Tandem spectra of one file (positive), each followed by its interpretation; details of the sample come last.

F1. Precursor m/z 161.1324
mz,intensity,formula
161.1327,999,precursor
133.1118,63,
133.1014,309,C10H13+ loss of C2H4
129.9786,102,
119.0930,74,
119.0861,483,C9H11+ loss of C3H6
111.9688,171,
108.8542,62,
105.0703,304,C8H9+ loss of C4H8
99.1357,79,
99.0326,76,
91.0547,124,C7H7+ loss of C5H10
86.0042,71,
84.9602,110,
84.0171,64,
81.0705,73,C6H9+ loss of C6H8
Annotation: The ion is C12H17+. This scan alone may not settle the call. Elutes at 388 s.

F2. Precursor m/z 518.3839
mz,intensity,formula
518.3843,138,precursor
388.9321,75,
144.1020,999,C7H14NO2+
84.0816,137,C5H10N+
70.9578,55,
Annotation: Tentative composition C31H52NO5+. Elutes at 318 s.

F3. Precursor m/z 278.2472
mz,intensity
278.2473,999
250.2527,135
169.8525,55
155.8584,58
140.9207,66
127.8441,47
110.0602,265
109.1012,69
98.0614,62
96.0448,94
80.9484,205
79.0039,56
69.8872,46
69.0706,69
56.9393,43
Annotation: The ion is C18H32NO+. This scan alone may not settle the call. Elutes at 440 s.

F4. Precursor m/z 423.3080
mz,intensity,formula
423.3085,999,precursor
406.9021,57,
335.2555,208,C19H36NaO3+ loss of C4H8O2
125.9713,52,
95.0859,72,C7H11+
81.0701,75,C6H9+
57.9892,46,
Annotation: C23H44NaO5+; most likely C23H44O5 as [M+Na]+. No structure assigned. Elutes at 455 s.

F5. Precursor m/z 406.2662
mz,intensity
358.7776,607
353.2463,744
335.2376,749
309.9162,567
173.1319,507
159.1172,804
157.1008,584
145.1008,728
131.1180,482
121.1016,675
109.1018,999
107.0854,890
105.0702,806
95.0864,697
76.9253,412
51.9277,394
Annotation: Tentative composition C24H37O5+. The selected precursor is its M+1 isotope peak. Elutes at 292 s.

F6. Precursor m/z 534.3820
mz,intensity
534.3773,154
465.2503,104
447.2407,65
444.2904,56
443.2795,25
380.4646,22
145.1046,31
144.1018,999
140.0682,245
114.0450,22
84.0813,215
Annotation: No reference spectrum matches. Ranked ion formulas (unconfirmed): C28H56NO6S+ (score 0.20, explains 53%). By mass alone: 144.1018 C7H14NO2+, 84.0813 C5H10N+. Commonly read as 84.0813 (lysine or pipecolate immonium), though other structures fit. Elutes at 270 s.

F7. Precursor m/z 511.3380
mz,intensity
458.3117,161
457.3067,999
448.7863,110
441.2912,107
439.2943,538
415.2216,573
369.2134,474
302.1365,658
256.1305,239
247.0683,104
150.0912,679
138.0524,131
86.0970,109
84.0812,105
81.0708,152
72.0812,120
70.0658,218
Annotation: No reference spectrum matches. Ranked ion formulas (unconfirmed): C27H47N2O7+ (score 0.08, explains 72%). Mass differences fit 3 H2O to 457.3067. By mass alone: 150.0912 C9H12NO+, 86.0970 C5H12N+, 84.0812 C5H10N+, 72.0812 C4H10N+, 70.0658 C4H8N+. Commonly read as 70.0658 (proline immonium), though other structures fit. Elutes at 271 s.

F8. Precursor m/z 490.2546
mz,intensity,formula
415.9102,53,
325.1795,77,C21H25O3+ loss of C4H11N3O4
307.6702,49,
297.1808,345,C15H25N2O4+ loss of C10H11NO3
296.1682,52,
272.2583,61,
269.1852,111,
211.1074,229,C10H15N2O3+
184.0969,999,C9H14NO3+
166.0863,63,C9H12NO2+
156.1018,330,C8H14NO2+
140.0704,245,C7H10NO2+
137.0441,46,C4H9O5+
120.0810,56,C8H10N+
86.0970,65,C5H12N+
70.0656,65,C4H8N+
Annotation: Tentative composition C25H36N3O7+. Class: Carboxylic acids and derivatives. Elutes at 263 s.

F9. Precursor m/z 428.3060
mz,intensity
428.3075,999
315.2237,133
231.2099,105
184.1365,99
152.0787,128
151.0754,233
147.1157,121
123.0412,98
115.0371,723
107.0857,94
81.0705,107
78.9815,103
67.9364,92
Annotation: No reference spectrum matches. No formula scored well. By mass alone: 107.0857 C8H11+, 81.0705 C6H9+. Elutes at 379 s.

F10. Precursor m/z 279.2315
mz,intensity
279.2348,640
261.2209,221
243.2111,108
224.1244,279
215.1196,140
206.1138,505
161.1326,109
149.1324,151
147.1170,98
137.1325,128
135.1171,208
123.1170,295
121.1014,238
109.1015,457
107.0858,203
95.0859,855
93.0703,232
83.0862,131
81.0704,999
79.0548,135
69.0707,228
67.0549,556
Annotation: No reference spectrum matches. No formula scored well. Mass differences fit H2O to 261.2209, 2 H2O to 243.2111. By mass alone: 161.1326 C12H17+, 149.1324 C11H17+, 147.1170 C11H15+, 137.1325 C10H17+, 135.1171 C10H15+, 123.1170 C9H15+, 121.1014 C9H13+, 109.1015 C8H13+, 107.0858 C8H11+, 95.0859 C7H11+, 93.0703 C7H9+, 83.0862 C6H11+, 81.0704 C6H9+, 79.0548 C6H7+. Elutes at 319 s.

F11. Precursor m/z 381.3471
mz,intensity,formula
381.3474,554,precursor
199.1810,54,C11H23N2O+ loss of C12H22O
182.1547,38,
170.8711,36,
123.0442,54,C7H7O2+
120.0656,98,
114.0917,134,C6H12NO+
109.9777,30,
102.0551,46,C4H8NO2+
86.0970,999,C5H12N+
Annotation: Tentative composition C23H45N2O2+. Elutes at 413 s.

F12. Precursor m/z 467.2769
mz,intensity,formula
439.1701,77,
327.2891,81,C20H39O3+ loss of C2H5O5P
313.2732,999,C19H37O3+ loss of C3H7O5P
239.2377,65,C16H31O+
226.2643,72,
218.8009,71,
197.1041,68,
155.0104,657,C3H8O5P+
98.9847,192,H4O4P+
95.0860,197,C7H11+
83.0862,124,C6H11+
81.0704,140,C6H9+
71.0863,131,C5H11+
57.0707,238,C4H9+
Annotation: Tentative composition C22H44O8P+. Elutes at 387 s.

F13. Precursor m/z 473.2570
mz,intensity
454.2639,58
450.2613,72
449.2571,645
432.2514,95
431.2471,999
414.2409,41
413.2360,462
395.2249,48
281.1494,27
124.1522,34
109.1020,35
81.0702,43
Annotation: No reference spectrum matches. No formula scored well. Mass differences fit C2H2O to 431.2471, C2H4O2 to 413.2360. Elutes at 353 s.

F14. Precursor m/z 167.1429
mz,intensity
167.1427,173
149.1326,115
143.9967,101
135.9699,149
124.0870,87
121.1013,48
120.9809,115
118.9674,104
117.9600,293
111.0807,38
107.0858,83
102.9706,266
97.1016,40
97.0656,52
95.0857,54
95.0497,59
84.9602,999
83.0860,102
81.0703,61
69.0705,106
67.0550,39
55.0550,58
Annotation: Tentative composition C11H19O+. Some main peaks are unassigned, so the spectrum may be mixed. Elutes at 454 s.

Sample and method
Source: Rattus norvegicus
Mass spectrometer: Q Exactive
Study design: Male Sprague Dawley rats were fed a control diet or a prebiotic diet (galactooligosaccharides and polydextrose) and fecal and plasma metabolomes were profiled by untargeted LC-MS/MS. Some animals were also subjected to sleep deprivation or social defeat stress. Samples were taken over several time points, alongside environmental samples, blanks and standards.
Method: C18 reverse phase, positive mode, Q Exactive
Latitude and longitude as deposited: 42.06 N, 87.67 W
Treatment: control diet
Time: time point 1
Extract: methanol-water methanol-water (1:1)
Material: feces
Strain: Sprague Dawley
Study: ONR Primary - Stool and Plasma
